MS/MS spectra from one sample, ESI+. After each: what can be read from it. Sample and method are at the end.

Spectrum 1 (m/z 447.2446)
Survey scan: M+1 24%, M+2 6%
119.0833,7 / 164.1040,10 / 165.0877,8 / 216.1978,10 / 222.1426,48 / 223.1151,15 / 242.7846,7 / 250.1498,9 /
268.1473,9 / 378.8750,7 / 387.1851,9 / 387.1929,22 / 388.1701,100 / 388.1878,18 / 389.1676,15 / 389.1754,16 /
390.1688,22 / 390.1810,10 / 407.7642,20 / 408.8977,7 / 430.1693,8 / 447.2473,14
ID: Mass differences fit C3H9N to 388.1701. No formula scored well. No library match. RT = 769 s Energy setting: 15.

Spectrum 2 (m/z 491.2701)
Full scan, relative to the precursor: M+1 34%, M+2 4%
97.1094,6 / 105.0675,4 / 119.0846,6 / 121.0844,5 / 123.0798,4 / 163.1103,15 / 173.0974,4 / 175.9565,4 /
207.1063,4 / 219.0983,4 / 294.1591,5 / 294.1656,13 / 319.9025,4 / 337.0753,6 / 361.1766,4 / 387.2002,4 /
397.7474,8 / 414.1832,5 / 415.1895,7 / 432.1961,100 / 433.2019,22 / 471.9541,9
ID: Mass differences fit C3H9N to 432.1961. No formula scored well. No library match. RT = 777 s Energy setting: 15.

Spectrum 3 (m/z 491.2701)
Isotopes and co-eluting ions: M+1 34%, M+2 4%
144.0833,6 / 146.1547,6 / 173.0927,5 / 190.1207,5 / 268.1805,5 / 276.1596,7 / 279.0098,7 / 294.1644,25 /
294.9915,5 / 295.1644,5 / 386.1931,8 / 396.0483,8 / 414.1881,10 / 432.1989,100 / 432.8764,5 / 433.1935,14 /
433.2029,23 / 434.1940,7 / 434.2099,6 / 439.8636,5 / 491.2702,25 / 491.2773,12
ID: Mass differences fit C3H9N to 432.1989. No formula scored well. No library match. RT = 777 s Energy setting: 15.

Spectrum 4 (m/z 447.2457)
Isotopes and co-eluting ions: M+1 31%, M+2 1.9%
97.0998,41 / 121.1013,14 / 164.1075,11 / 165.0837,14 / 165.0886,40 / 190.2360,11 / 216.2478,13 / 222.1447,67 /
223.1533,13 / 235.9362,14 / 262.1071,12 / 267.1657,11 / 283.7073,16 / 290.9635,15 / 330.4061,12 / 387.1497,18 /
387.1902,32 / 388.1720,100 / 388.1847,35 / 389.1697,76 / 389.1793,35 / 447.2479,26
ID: Mass differences fit C3H9N to 388.1720. No formula scored well. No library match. RT = 790 s Energy setting: 15.

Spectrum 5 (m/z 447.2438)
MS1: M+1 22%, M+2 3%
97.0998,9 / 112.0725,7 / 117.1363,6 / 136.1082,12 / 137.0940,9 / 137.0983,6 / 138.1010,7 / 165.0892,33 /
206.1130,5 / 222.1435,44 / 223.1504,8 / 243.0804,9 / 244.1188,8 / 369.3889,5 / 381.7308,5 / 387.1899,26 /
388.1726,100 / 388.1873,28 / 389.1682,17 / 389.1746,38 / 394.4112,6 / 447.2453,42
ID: Mass differences fit C3H9N to 388.1726. No formula scored well. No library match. RT = 800 s Energy setting: 15.

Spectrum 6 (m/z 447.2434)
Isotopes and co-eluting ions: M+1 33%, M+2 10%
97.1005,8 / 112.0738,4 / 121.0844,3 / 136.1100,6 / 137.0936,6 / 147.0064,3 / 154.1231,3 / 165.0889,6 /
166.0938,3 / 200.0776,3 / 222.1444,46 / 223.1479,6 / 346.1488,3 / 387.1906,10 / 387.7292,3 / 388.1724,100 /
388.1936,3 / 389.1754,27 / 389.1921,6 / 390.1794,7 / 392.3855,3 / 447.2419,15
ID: Mass differences fit C3H9N to 388.1724. No formula scored well. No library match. RT = 810 s Energy setting: 15.

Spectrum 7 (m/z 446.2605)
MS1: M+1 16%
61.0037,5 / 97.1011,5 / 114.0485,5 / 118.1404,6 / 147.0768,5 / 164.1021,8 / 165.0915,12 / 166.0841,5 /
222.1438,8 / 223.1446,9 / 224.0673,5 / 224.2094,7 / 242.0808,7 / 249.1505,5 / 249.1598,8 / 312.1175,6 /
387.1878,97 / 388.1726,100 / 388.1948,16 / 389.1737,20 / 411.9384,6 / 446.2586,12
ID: Mass differences fit C3H9N to 387.1878. No formula scored well. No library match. RT = 830 s Energy setting: 15.

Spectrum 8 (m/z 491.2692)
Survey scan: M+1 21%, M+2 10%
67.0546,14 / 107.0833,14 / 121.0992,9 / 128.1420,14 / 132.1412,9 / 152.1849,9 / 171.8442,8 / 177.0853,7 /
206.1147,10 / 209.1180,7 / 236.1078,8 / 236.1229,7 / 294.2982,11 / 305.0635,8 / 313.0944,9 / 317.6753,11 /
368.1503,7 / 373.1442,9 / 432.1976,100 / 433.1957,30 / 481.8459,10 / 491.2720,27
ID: Mass differences fit C3H9N to 432.1976. No formula scored well. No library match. RT = 849 s Energy setting: 15.

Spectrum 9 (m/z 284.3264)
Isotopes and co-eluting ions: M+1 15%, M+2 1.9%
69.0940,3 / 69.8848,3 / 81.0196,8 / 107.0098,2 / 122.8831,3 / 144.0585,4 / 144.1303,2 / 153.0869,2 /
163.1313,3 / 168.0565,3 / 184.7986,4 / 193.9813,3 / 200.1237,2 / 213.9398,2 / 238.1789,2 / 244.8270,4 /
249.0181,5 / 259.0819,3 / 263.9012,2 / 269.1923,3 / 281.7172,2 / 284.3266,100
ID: No formula scored well. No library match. RT = 1223 s Energy setting: 15.

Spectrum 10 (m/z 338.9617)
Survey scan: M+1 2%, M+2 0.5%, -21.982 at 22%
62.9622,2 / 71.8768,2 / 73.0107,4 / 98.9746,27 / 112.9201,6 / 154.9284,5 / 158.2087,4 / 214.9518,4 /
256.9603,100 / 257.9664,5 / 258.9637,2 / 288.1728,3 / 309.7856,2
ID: Likely inorganic or metal-containing ion. Estimated probability 0.80. RT = 1236 s Energy setting: 15.

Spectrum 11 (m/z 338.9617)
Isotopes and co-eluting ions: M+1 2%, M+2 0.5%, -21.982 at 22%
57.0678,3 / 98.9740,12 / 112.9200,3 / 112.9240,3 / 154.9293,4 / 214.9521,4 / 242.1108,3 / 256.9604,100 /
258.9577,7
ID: Likely inorganic or metal-containing ion. Estimated probability 0.80. RT = 1236 s Energy setting: 15.

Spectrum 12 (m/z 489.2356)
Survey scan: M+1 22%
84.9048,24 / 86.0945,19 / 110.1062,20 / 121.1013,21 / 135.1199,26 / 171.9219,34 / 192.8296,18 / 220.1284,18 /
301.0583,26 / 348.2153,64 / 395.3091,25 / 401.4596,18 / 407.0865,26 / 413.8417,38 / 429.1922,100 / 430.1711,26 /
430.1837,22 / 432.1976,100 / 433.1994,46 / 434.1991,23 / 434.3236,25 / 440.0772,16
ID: Mass differences fit C2H8NO4P to 348.2153. No formula scored well. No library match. RT = 1244 s Energy setting: 15.

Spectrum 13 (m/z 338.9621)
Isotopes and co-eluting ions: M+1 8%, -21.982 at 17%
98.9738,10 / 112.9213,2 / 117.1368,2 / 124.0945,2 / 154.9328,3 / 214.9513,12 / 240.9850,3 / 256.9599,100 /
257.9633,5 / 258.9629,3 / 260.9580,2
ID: Likely inorganic or metal-containing ion. Estimated probability 0.80. RT = 1246 s Energy setting: 15.

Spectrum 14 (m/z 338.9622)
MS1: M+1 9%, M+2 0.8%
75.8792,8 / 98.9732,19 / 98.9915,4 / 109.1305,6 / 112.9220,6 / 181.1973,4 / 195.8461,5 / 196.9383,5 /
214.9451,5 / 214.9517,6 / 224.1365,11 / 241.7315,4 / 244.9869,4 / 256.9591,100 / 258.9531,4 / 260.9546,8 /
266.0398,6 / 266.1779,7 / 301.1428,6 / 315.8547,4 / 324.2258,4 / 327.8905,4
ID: Likely inorganic or metal-containing ion. This scan alone may not settle the call. Estimated probability 0.78. RT = 1256 s Energy setting: 15.

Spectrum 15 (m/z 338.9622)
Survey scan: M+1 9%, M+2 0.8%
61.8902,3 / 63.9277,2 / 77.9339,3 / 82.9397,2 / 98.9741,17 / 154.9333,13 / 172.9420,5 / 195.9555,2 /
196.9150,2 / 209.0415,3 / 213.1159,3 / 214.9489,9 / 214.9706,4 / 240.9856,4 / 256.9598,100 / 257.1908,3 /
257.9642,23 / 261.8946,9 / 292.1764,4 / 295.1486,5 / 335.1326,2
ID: Likely inorganic or metal-containing ion. Estimated probability 0.80. RT = 1257 s Energy setting: 15.

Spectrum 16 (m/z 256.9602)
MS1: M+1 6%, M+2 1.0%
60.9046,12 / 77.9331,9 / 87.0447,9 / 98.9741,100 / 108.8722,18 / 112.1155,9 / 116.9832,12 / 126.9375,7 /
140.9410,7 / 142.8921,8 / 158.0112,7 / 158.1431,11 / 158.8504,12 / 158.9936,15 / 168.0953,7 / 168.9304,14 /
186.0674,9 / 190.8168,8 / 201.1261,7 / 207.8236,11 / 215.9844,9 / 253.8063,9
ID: Ranked ion formulas (unconfirmed): C7H7KO6P+, score 0.12. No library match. RT = 1261 s Energy setting: 15.

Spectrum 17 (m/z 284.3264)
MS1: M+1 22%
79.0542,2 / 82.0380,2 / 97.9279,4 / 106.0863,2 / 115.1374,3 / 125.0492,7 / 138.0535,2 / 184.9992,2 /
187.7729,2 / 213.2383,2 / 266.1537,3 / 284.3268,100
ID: No formula scored well. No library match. RT = 1284 s Energy setting: 15.

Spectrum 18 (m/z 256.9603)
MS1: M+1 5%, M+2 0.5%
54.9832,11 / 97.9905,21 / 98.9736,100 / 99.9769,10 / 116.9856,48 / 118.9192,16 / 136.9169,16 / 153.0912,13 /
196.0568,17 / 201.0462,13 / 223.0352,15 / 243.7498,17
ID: Ranked ion formulas (unconfirmed): C9H6ClN2OS2+, score 0.11. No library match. RT = 1291 s Energy setting: 15.

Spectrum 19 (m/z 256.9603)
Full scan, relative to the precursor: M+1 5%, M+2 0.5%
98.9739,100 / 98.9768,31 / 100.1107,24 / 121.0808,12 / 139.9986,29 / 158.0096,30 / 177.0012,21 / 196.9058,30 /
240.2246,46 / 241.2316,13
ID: Mass differences fit SO3 to 177.0012. No formula scored well. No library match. RT = 1292 s Energy setting: 15.

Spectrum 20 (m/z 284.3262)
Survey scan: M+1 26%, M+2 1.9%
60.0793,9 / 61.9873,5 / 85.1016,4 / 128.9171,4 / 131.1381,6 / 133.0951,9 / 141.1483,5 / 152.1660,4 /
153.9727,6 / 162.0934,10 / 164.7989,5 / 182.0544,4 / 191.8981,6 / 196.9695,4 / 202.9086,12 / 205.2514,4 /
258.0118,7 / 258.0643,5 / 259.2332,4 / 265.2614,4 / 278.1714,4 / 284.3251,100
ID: No formula scored well. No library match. RT = 1345 s Energy setting: 15.

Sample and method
Acquired on: Waters SYNAPT G2-S
